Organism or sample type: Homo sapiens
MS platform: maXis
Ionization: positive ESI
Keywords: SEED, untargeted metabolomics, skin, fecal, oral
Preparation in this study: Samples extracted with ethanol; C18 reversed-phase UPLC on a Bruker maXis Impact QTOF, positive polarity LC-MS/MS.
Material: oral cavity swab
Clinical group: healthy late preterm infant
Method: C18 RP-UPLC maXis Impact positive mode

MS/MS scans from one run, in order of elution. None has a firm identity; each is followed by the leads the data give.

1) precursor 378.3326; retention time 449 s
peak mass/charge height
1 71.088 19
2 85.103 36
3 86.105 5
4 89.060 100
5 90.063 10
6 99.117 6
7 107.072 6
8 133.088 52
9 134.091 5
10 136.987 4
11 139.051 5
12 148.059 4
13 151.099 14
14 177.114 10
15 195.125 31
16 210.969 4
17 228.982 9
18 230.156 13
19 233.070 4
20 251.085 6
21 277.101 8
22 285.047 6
Fragments with one fitting formula: 99.117 C7H15+, 89.060 C4H9O2+, 85.103 C6H13+. Commonly read as 89.060 (polyethylene glycol unit), though other structures fit.

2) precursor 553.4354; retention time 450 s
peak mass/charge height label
1 71.087 11 C5H11+
2 85.103 17 C6H13+
3 87.045 4 C4H7O2+
4 89.061 76 C4H9O2+
5 90.065 5
6 99.119 5 C7H15+
7 113.134 6 C8H17+
8 117.092 6 C6H13O2+
9 127.149 7 C9H19+
10 133.087 100 C6H13O3+
11 134.091 7
12 177.114 41 C8H17O4+
13 183.213 11 C13H27+
14 221.141 6 C10H21O5+
15 296.196 4
16 318.208 5
17 327.205 6 C14H31O8+
18 340.222 46
19 340.724 19
20 341.225 4
21 371.230 6 C16H35O9+
22 519.303 4
Likely formula C29H60O9 ([M+H]+, ion C29H61O9+). Likely class: Organooxygen compounds. A better scan would help confirm this.
Ranked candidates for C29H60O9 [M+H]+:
- 0.19 CCCCCCCCCCCCCOCCOCCOCCOCCOCCOCCOCCOCCO
- 0.81 other

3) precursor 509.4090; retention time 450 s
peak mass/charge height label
1 71.087 8 C5H11+
2 85.103 19 C6H13+
3 87.046 4
4 89.061 85
5 90.064 5
6 99.118 4 C7H15+
7 113.133 6 C8H17+
8 127.149 4 C9H19+
9 133.087 88
10 134.091 6
11 177.114 29
12 178.118 4
13 183.081 3
14 183.212 6 C13H27+
15 195.124 4
16 205.094 4
17 274.182 7
18 283.178 6 C12H27O7+
19 296.196 100
20 296.697 28
21 297.199 6
22 327.204 8 C14H31O8+
Likely formula C27H56O8 ([M+H]+, ion C27H57O8+). Likely class: Organooxygen compounds. A better scan would help confirm this.
Ranked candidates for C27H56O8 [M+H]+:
- 0.10 CCCCCCCCCCCCCOCCOCCOCCOCCOCCOCCOCCO
- 0.08 CC(C)CCCCCCCCCCOCCOCCOCCOCCOCCOCCOCCO
- 0.82 other

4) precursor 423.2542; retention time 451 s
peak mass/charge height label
1 134.986 12 C3H4O4P+
2 152.996 51 C3H6O5P+
3 162.981 37 C4H4O5P+
4 180.991 100 C4H6O6P+
5 181.995 4
6 199.002 16
7 237.055 4
Ion formula probably C20H40O7P+. A better scan would help confirm this.
Ranked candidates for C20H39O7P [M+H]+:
- 0.33 dibutyl 2-dibutoxyphosphorylbutanedioate, CCCCOC(=O)CC(C(=O)OCCCC)P(=O)(OCCCC)OCCCC
- 0.67 other

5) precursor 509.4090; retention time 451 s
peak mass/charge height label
1 71.087 11 C5H11+
2 85.103 20 C6H13+
3 89.061 94
4 90.064 4
5 99.119 3
6 113.134 4 C8H17+
7 127.149 5 C9H19+
8 133.087 100
9 134.092 8
10 177.114 34
11 178.115 3
12 183.211 9 C13H27+
13 205.093 3
14 221.138 3
15 239.153 5
16 274.181 9
17 283.177 4 C12H27O7+
18 296.196 63
19 296.698 21
20 327.204 10 C14H31O8+
21 475.278 8
22 507.313 5
Likely formula C27H56O8 ([M+H]+, ion C27H57O8+). Likely class: Organooxygen compounds. A better scan would help confirm this.
Ranked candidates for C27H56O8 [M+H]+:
- 0.10 CCCCCCCCCCCCCOCCOCCOCCOCCOCCOCCOCCO
- 0.08 CC(C)CCCCCCCCCCOCCOCCOCCOCCOCCOCCOCCO
- 0.82 other

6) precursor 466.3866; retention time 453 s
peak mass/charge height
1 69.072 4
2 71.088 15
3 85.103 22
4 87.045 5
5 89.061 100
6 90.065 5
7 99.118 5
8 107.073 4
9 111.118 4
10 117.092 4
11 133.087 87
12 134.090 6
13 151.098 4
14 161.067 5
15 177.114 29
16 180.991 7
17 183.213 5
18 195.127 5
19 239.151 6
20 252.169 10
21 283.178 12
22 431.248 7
Fragments with one fitting formula: 89.061 C4H9O2+, 85.103 C6H13+. Commonly read as 89.061 (polyethylene glycol unit), though other structures fit.

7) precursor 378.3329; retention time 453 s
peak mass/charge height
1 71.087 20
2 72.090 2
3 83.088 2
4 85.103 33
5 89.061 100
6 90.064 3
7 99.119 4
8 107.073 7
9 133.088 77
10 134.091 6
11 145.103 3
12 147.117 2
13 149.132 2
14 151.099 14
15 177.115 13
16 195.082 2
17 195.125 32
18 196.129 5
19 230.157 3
Fragments with one fitting formula: 89.061 C4H9O2+, 85.103 C6H13+, 71.087 C5H11+. Commonly read as 89.061 (polyethylene glycol unit), though other structures fit.

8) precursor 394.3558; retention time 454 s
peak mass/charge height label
1 71.086 13 C5H11+
2 85.102 37 C6H13+
3 89.061 100
4 90.067 10
5 107.075 7
6 123.081 5 C8H11O+
7 133.087 91
8 147.041 5
9 148.059 5
10 151.098 27 C6H15O4+
11 177.114 22
12 183.212 6 C13H27+
13 195.125 72 C8H19O5+
14 196.128 8
15 207.054 5
16 208.143 5
17 230.156 16
18 233.072 5
19 251.081 6
20 252.168 4
21 277.100 4
22 377.335 8
Tentatively 2-[2-[2-(2-tridecoxyethoxy)ethoxy]ethoxy]ethanol, CCCCCCCCCCCCCOCCOCCOCCOCCO or a related isomer (C21H44O5, [M+NH4]+). Likely class: Organooxygen compounds. A better scan would help confirm this.
Ranked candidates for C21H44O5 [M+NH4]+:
- 0.58 2-[2-[2-(2-tridecoxyethoxy)ethoxy]ethoxy]ethanol, CCCCCCCCCCCCCOCCOCCOCCOCCO
- 0.42 other

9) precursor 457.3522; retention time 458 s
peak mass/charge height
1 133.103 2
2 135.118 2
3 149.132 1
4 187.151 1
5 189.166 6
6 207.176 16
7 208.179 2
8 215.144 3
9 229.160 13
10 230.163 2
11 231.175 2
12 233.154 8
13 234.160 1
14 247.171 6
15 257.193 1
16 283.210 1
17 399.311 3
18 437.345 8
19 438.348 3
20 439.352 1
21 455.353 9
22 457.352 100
Ion formula probably C24H50NaO6+. Another ion of the same compound would help confirm this.

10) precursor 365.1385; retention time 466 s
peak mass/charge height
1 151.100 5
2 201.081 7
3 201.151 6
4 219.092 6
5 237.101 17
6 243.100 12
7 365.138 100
Ion formula probably C20H22NaO5+. A better scan would help confirm this.

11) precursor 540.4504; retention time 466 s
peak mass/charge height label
1 71.087 5 C5H11+
2 85.103 13 C6H13+
3 89.061 52
4 90.066 4
5 99.119 6 C7H15+
6 113.132 9 C8H17+
7 127.149 5 C9H19+
8 133.087 100
9 141.165 8 C10H21+
10 177.114 39
11 197.230 7
12 221.139 8
13 283.176 12 C12H27O7+
14 285.281 5 C18H37O2+
15 327.205 45 C14H31O8+
16 328.204 6
17 340.319 6
18 461.330 5
19 503.329 6
20 523.426 22 C28H59O8+
21 524.427 7
22 537.353 6
Ion formula probably C28H62NO8+. A better scan would help confirm this.

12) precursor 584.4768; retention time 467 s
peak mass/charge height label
1 85.105 9
2 87.046 6 C4H7O2+
3 89.061 48 C4H9O2+
4 117.090 7 C6H13O2+
5 127.148 8 C9H19+
6 133.088 100 C6H13O3+
7 134.089 6
8 141.165 7 C10H21+
9 155.181 6 C11H23+
10 177.114 49 C8H17O4+
11 197.229 14 C14H29+
12 221.141 14 C10H21O5+
13 283.180 6
14 327.206 6
15 371.230 19 C16H35O9+
16 372.232 7
17 505.355 9
18 567.447 21 C30H63O9+
19 568.452 10
20 581.403 7
21 582.371 5
22 584.475 12 C30H66NO9+ (precursor)
Tentatively CCCCCCCCCCCCCCOCCOCCOCCOCCOCCOCCOCCOCCO or a related isomer (C30H62O9, [M+NH4]+). Likely class: Organooxygen compounds. A better scan would help confirm this.
Ranked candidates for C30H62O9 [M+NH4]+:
- 0.56 CCCCCCCCCCCCCCOCCOCCOCCOCCOCCOCCOCCOCCO
- 0.44 other

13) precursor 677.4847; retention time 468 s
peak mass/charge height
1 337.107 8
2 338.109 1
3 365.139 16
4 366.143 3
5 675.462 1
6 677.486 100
Ion formula probably C34H70NaO11+. Another ion of the same compound would help confirm this.

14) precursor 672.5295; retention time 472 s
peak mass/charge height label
1 85.103 12 C6H13+
2 89.061 52 C4H9O2+
3 90.064 6
4 117.092 11 C6H13O2+
5 133.087 100 C6H13O3+
6 141.165 10 C10H21+
7 177.113 48 C8H17O4+
8 197.229 13
9 221.140 6 C10H21O5+
10 227.126 6 C12H19O4+
11 265.169 6
12 285.284 7
13 355.289 9
14 459.280 14 C20H43O11+
15 593.416 8
16 655.506 18 C34H71O11+
17 656.510 10
18 669.351 8
19 669.435 17
20 670.357 7
21 670.402 7
22 672.534 30 C34H74NO11+ (precursor)
Ion formula probably C34H74NO11+. A better scan would help confirm this.
Ranked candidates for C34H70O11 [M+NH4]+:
- 0.15 CCCCCCCCCCCCCCOCCOCCOCCOCCOCCOCCOCCOCCOCCOCCO
- 0.85 other

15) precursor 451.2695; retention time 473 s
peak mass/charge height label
1 89.060 9 C4H9O2+
2 107.070 2 C4H11O3+
3 133.087 9 C6H13O3+
4 147.116 2
5 149.061 3 C9H9O2+
6 149.095 2
7 163.115 2
8 177.114 5 C8H17O4+
9 205.160 2 C14H21O+
10 215.148 3
11 229.156 2 C14H22NaO+
12 233.155 5 C15H21O2+
13 239.150 4 C10H23O6+
14 383.336 4
15 384.337 2
16 395.207 8 C19H32NaO7+
17 425.345 3
18 426.345 2
19 435.331 4
20 448.314 2
21 449.318 3
22 451.270 100 C23H40NaO7+ (precursor)
Likely formula C23H40O7 ([M+Na]+, ion C23H40NaO7+). Another ion of the same compound would help confirm this.

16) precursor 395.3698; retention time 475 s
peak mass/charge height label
1 81.071 25 C6H9+
2 91.055 14 C7H7+
3 95.086 28 C7H11+
4 105.071 32 C8H9+
5 107.087 21 C8H11+
6 109.102 22 C8H13+
7 117.071 17 C9H9+
8 119.086 15 C9H11+
9 131.087 33 C10H11+
10 133.102 50 C10H13+
11 135.118 13 C10H15+
12 145.102 100 C11H13+
13 146.107 16
14 147.118 57 C11H15+
15 157.103 26 C12H13+
16 159.118 95 C12H15+
17 161.135 17
18 173.134 24 C13H17+
19 199.150 18 C15H19+
20 213.165 16 C16H21+
21 255.212 14 C19H27+
22 395.370 72 C29H47+ (precursor)
Ion formula probably C29H47+. Likely class: Steroids and steroid derivatives.
Ranked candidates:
- 0.19 Ikshusterol, CCC(CCC(C)C1CCC2C3C(O)C=C4CC(O)CCC4(C)C3CCC12C)C(C)C as [M+H-2H2O]+
- 0.04 Stigmast-4-ene-3,6-diol, CCC(CCC(C)C1CCC2C3CC(O)C4=CC(O)CCC4(C)C3CCC12C)C(C)C as [M+H-2H2O]+
- 0.04 CCC(CCC(C)C1CCC2C3C=CC4=CC=CCC4(C)C3CCC12C)C(C)C as [M+H]+
- 0.73 other

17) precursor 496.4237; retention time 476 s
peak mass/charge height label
1 85.100 15 C6H13+
2 89.060 62
3 95.087 7 C7H11+
4 109.101 8 C8H13+
5 131.069 8 C6H11O3+
6 133.087 100
7 137.137 7
8 141.164 8 C10H21+
9 177.114 40
10 195.123 10 C8H19O5+
11 221.143 8
12 239.148 10 C10H23O6+
13 283.174 27 C12H27O7+
14 439.202 8
15 477.334 13
16 478.339 6
17 479.401 13
18 493.346 16
19 494.319 7
20 494.569 56
Likely formula C26H54O7 ([M+NH4]+, ion C26H58NO7+). A better scan would help confirm this.
Ranked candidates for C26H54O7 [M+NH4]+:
- 0.28 3,6,9,12,15,18-Hexaoxadotriacontan-1-ol, CCCCCCCCCCCCCCOCCOCCOCCOCCOCCOCCO
- 0.05 CCCCCCCCCCCCC(C)OCCOCCOCCOCCOCCOCCO (in silico)
- 0.67 other

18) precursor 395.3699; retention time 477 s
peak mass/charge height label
1 81.072 26 C6H9+
2 91.056 15 C7H7+
3 95.086 31 C7H11+
4 105.072 27 C8H9+
5 107.085 22 C8H11+
6 109.103 15 C8H13+
7 117.071 17 C9H9+
8 119.087 20 C9H11+
9 123.118 16 C9H15+
10 131.086 26 C10H11+
11 133.103 53 C10H13+
12 135.119 18 C10H15+
13 143.087 15 C11H11+
14 145.103 95 C11H13+
15 147.118 60 C11H15+
16 149.132 17 C11H17+
17 157.102 29 C12H13+
18 159.118 100 C12H15+
19 173.133 21 C13H17+
20 199.150 17 C15H19+
21 213.165 18 C16H21+
22 395.370 62 C29H47+ (precursor)
Likely formula C29H50O2 ([M+H-2H2O]+, ion C29H47+). Likely class: Steroids and steroid derivatives.

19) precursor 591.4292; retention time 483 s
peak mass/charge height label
1 89.060 3
2 133.087 5
3 165.092 5 C10H13O2+
4 289.258 5
5 333.280 5 C22H37O2+
6 337.105 2
7 403.232 3
8 411.364 79 C29H47O+
9 412.369 26
10 413.370 4
11 429.380 4
12 589.432 100
13 591.434 11
Ion formula probably C35H59O7+.
Ranked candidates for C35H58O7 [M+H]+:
- 0.29 CCC(CCC(C)C1CCC2C3C(=O)C=C4CC(OC5OC(CO)C(O)C(O)C5O)CCC4(C)C3CCC12C)C(C)C
- 0.71 other

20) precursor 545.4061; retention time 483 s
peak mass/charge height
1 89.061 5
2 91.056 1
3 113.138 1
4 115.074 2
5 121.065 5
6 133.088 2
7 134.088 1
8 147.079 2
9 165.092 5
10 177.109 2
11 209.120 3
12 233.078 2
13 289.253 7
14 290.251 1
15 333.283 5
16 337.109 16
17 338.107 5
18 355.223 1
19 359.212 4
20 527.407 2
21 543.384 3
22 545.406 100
Ion formula probably C28H58NaO8+. Another ion of the same compound would help confirm this.

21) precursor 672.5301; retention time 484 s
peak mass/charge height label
1 89.060 60 C4H9O2+
2 127.150 14 C9H19+
3 133.086 100 C6H13O3+
4 134.089 18
5 149.061 16 C9H9O2+
6 163.077 19 C10H11O2+
7 177.113 89 C8H17O4+
8 184.075 15 C12H10NO+
9 221.139 15 C10H21O5+
10 295.228 15 C18H31O3+
11 329.305 17 C20H41O3+
12 337.103 25
13 655.500 34 C34H71O11+
14 669.450 46
15 670.360 23
16 670.460 30
17 672.528 33 C34H74NO11+ (precursor)
Likely formula C34H70O11 ([M+NH4]+, ion C34H74NO11+). Likely class: Organooxygen compounds. A better scan would help confirm this.
Ranked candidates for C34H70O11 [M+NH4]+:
- 0.35 CCCCCCCCCCCCCCOCCOCCOCCOCCOCCOCCOCCOCCOCCOCCO
- 0.65 other

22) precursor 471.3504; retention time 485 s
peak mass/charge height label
1 81.071 16 C6H9+
2 95.087 22 C7H11+
3 113.024 100 C5H5O3+
4 121.102 18 C9H13+
5 159.031 28
6 185.007 45
7 203.021 28
8 231.014 20
9 259.082 19
10 261.112 16 C15H17O4+
11 307.115 35
12 340.274 16
13 341.285 27 C24H37O+
14 363.169 26
15 383.331 20 C27H43O+
16 411.328 66 C28H43O2+
17 412.332 34
18 413.333 22
19 435.322 20 C30H43O2+
20 453.338 27 C30H45O3+
21 469.304 16
22 469.345 25
Ion formula probably C30H47O4+. A better scan would help confirm this.
